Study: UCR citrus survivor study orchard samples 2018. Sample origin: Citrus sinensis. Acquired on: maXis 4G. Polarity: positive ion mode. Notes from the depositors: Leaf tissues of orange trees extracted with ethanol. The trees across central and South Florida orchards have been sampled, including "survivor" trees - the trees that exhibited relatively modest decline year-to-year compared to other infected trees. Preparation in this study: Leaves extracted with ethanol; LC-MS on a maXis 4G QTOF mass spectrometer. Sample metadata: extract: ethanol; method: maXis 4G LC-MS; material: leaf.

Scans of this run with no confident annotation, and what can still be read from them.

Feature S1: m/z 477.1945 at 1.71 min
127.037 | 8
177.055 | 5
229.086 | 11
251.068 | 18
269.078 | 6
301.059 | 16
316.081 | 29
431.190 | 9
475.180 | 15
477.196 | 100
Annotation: Mass differences fit CH2O2 to 431.190. No formula scored well. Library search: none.

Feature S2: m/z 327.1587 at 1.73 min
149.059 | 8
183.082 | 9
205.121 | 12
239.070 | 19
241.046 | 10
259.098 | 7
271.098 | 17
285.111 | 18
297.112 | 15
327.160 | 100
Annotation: Mass differences fit C3H6 to 285.111. No formula scored well. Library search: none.

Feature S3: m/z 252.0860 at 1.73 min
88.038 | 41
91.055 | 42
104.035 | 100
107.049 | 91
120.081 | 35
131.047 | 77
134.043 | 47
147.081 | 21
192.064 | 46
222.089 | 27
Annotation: Ion formula probably C12H14NO5+. A better scan would help confirm this.

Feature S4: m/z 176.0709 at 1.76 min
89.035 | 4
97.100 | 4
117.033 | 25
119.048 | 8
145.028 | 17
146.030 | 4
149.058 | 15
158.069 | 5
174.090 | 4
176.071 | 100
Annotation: Ion formula probably C10H10NO2+.

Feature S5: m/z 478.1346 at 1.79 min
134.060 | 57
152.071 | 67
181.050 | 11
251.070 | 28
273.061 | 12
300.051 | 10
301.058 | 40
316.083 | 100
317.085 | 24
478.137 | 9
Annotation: Ion formula probably C22H24NO11+. Confidence 0.58.
Peaks:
134.060 = C8H8NO+
152.071 = C8H10NO2+
181.050 = C9H9O4+
251.070 = C16H11O3+
273.061 = C11H13O8+
300.051 = C15H10NO6+
301.058 = C15H11NO6+•
316.083 = C16H14NO6+
478.137 = C22H24NO11+ (precursor)

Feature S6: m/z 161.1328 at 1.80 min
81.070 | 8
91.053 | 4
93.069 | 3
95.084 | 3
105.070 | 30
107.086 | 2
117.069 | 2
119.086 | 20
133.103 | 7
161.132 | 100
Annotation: Composition C12H17+; not identified further. A better scan would help confirm this. Confidence 0.98.
Peaks:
81.070 = C6H9+ loss of C6H8
105.070 = C8H9+ loss of C4H8
107.086 = C8H11+ loss of C4H6
119.086 = C9H11+ loss of C3H6
161.132 = C12H17+ (precursor)
Candidates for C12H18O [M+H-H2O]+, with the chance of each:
1-ethenyl-2-methyl-5-prop-1-en-2-ylcyclohex-2-en-1-ol, C=CC1(O)CC(C(=C)C)CC=C1C (12%)
CC1(C)C2CC=C(C3(O)CC3)C1C2 (6%)
3-(6,6-dimethyl-2-bicyclo[3.1.1]hept-2-enyl)prop-2-en-1-ol, CC1(C)C2CC=C(C=CCO)C1C2 (3%)
4,7-dimethyl-2,3,4,4a,5,6-hexahydronaphthalen-2-ol, CC1=CC2=CC(O)CC(C)C2CC1 (3%)
not listed (76%)

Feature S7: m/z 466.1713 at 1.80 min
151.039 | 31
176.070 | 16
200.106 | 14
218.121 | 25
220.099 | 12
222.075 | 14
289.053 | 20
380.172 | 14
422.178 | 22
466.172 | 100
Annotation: No formula scored well. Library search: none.

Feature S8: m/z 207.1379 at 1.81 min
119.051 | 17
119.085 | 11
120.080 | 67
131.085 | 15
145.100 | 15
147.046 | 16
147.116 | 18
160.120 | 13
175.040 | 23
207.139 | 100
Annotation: Mass differences fit C2H4O2 to 147.116. No formula scored well. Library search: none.

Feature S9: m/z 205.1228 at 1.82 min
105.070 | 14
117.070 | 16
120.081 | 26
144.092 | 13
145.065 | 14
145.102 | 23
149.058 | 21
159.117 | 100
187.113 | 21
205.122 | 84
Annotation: Mass differences fit H2O to 187.113, CH2O2 to 159.117, C2H4O2 to 145.102. Tentative formulas, best first: C13H17O2+ 0.95. If C13H17O2+: main product ions: 159.117 C12H15+, 145.102 C11H13+, 145.065 C10H9O+, 117.070 C9H9+, 105.070 C8H9+. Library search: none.

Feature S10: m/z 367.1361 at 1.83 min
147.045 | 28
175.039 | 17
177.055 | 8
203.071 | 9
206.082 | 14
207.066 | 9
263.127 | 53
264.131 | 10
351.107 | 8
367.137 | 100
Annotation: Ion formula probably C16H24NaO8+.

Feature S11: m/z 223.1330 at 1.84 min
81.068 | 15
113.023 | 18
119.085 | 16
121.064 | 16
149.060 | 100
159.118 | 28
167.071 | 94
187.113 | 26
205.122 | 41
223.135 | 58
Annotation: Mass differences fit H2O to 205.122, C4H8 to 167.071, CH2O2 + H2O to 159.118. Tentative formulas, best first: C13H19O3+ 0.92. If C13H19O3+: assigned ions: 205.122 C13H17O2+, 167.071 C9H11O3+, 149.060 C9H9O2+, 121.064 C8H9O+, 119.085 C9H11+, 113.023 C5H5O3+. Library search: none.

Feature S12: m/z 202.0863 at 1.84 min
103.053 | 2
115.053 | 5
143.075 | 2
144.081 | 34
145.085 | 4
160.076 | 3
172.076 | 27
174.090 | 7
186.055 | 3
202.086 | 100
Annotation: Ion formula probably C12H12NO2+. A better scan would help confirm this. Confidence 0.83.
Peaks:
144.081 = C10H10N+ loss of C2H2O2
160.076 = C10H10NO+ loss of C2H2O
172.076 = C11H10NO+ loss of CH2O
186.055 = C11H8NO2+ loss of CH4
202.086 = C12H12NO2+ (precursor)

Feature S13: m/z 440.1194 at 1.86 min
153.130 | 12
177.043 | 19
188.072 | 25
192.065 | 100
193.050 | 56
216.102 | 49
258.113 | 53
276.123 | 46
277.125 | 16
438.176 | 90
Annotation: C19H22NO11+; most likely C19H21NO11 as [M+H]+. No structure assigned. Class: Organooxygen compounds. A better scan would help confirm this. Confidence 0.77.
Peaks:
192.065 = C10H10NO3+
193.050 = C10H9O4+
216.102 = C13H14NO2+
258.113 = C15H16NO3+
276.123 = C15H18NO4+

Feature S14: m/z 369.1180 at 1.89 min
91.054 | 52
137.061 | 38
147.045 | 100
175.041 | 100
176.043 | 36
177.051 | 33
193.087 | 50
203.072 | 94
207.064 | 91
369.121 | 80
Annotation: Mass differences fit C6H10O5 to 207.064, C6H8O6 to 193.087. By mass alone: 91.054 C7H7+. Often a marker: 91.054 (benzyl or tropylium); isomers are possible. No formula scored well. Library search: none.

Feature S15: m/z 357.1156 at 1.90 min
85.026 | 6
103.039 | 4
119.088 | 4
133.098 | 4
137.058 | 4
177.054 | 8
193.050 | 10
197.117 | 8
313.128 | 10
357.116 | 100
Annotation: Ion formula probably C14H22NaO9+. A better scan would help confirm this.

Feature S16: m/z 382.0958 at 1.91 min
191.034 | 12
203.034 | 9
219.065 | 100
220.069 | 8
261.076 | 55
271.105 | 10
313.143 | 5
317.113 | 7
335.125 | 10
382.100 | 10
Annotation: C17H20NO7S+; most likely C17H19NO7S as [M+H]+. No structure assigned. Confidence 0.73.
Peaks:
191.034 = C10H7O4+
203.034 = C11H7O4+
219.065 = C12H11O4+
261.076 = C14H13O5+
271.105 = C12H17NO6+•
382.100 = C17H20NO7S+ (precursor)

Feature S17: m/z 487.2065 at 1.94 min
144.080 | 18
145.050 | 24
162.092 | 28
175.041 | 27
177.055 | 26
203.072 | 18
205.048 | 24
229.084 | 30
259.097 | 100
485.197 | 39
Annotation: No formula scored well. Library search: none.

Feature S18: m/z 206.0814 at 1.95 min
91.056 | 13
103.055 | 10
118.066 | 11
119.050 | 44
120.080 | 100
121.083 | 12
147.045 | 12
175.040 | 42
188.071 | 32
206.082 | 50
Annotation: Composition C11H12NO3+; not identified further. A better scan would help confirm this. Confidence 0.97.
Peaks:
118.066 = C8H8N+ loss of C3H4O3
119.050 = C8H7O+ loss of C3H5NO2
120.080 = C8H10N+ loss of C3H2O3
147.045 = C9H7O2+ loss of C2H5NO
188.071 = C11H10NO2+ loss of H2O
206.082 = C11H12NO3+ (precursor)

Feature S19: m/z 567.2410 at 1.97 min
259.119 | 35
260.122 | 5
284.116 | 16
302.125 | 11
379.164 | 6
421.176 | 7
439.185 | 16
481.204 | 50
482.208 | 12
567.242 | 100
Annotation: No formula scored well. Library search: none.

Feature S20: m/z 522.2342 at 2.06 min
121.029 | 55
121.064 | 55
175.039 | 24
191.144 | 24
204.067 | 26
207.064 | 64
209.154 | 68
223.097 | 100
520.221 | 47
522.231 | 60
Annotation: No formula scored well. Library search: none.

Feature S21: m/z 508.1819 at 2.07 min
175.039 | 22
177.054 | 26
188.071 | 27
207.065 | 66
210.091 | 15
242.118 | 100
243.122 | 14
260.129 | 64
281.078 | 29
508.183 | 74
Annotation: Ion formula probably C24H30NO11+. Confidence 0.55.
Peaks:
175.039 = C10H7O3+
177.054 = C10H9O3+
188.071 = C11H10NO2+
207.065 = C11H11O4+
210.091 = C14H12NO+
242.118 = C15H16NO2+
260.129 = C15H18NO3+
508.183 = C24H30NO11+ (precursor)

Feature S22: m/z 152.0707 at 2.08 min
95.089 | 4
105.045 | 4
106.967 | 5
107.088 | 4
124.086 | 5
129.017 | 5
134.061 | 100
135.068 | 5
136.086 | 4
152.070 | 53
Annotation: C8H10NO2+; most likely C8H9NO2 as [M+H]+. No structure assigned. A better scan would help confirm this. Confidence 0.92.
Peaks:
134.061 = C8H8NO+ loss of H2O
152.070 = C8H10NO2+ (precursor)
Candidates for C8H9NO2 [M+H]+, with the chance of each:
N-Methylanthranilic Acid, CNc1ccccc1C(=O)O (34%)
not listed (66%)

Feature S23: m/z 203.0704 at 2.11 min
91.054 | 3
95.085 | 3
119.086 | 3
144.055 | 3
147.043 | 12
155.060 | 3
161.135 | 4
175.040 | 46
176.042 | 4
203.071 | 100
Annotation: C12H11O3+; most likely C12H10O3 as [M+H]+. No structure assigned. A better scan would help confirm this. Confidence 0.70.
Peaks:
91.054 = C7H7+
119.086 = C9H11+ loss of C3O3
175.040 = C10H7O3+ loss of C2H4
203.071 = C12H11O3+ (precursor)

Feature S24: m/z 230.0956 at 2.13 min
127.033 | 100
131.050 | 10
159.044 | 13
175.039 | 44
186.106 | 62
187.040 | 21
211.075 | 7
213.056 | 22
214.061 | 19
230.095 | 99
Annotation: Composition C9H16N3O2S+; not identified further. A better scan would help confirm this. Confidence 0.98.
Peaks:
127.033 = C5H7N2S+
186.106 = C8H16N3S+ loss of CO2
187.040 = C6H9N3O2S+•
230.095 = C9H16N3O2S+ (precursor)

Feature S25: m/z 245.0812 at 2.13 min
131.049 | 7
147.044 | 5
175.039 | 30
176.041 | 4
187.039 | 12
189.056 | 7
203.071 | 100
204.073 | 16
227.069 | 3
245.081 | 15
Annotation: Composition C14H13O4+; not identified further. Class: Coumarins and derivatives. Confidence 1.00.
Peaks:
131.049 = C9H7O+
147.044 = C9H7O2+ loss of C5H6O2
175.039 = C10H7O3+ loss of C4H6O
187.039 = C11H7O3+ loss of C3H6O
189.056 = C11H9O3+ loss of C3H4O
203.071 = C12H11O3+ loss of C2H2O
245.081 = C14H13O4+ (precursor)
Candidates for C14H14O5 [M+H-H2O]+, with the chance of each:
Khellactone, CC1(C)Oc2ccc3ccc(=O)oc3c2C(O)C1O (30%)
CC1(C)Oc2c(ccc3ccc(=O)oc23)C(O)C1O (7%)
not listed (63%)

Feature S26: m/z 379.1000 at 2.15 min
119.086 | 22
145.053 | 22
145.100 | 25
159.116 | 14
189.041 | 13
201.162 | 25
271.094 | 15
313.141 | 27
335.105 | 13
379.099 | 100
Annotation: By mass alone: 119.086 C9H11+. No formula scored well. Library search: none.

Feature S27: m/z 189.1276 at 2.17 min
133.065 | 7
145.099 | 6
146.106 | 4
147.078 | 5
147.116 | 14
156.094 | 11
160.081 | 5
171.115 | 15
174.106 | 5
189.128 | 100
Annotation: Ion formula probably C13H17O+.

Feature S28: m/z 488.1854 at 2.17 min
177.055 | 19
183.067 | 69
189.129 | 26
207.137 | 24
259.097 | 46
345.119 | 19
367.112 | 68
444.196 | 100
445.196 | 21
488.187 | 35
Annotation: Mass differences fit CO2 to 444.196. No formula scored well. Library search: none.

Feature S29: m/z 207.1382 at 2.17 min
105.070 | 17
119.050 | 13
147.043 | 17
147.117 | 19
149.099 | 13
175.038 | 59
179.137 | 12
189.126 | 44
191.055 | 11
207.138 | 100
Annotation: Composition C13H19O2+; not identified further.

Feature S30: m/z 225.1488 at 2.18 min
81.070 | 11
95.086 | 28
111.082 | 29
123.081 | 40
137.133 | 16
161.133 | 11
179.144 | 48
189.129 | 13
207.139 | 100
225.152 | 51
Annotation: Mass differences fit H2O to 207.139, CH2O2 to 179.144, CH2O2 + H2O to 161.133. By mass alone: 161.133 C12H17+, 137.133 C10H17+, 123.081 C8H11O+, 95.086 C7H11+, 81.070 C6H9+. No formula scored well. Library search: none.
